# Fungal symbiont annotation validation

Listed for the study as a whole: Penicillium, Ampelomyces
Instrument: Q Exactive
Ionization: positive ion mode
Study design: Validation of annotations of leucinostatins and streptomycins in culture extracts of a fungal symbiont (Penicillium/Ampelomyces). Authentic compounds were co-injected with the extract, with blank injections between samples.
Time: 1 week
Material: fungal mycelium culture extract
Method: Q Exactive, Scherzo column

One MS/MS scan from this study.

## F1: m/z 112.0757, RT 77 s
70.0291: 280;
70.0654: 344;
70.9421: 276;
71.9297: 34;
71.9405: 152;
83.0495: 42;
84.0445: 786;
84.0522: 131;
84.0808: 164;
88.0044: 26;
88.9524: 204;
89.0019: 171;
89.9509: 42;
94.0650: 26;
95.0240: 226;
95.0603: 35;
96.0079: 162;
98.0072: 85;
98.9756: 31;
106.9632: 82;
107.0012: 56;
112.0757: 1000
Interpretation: Ion C6H10NO+, likely [M+H]+ of C6H9NO; structure open.
Peak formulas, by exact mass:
  112.0757 = C6H10NO+ (precursor)
  84.0808 = C5H10N+ loss of CO
  84.0445 = C4H6NO+ loss of C2H4
  83.0495 = C5H7O+ loss of CH3N
  70.0654 = C4H8N+ loss of C2H2O
  70.0291 = C3H4NO+ loss of C3H6
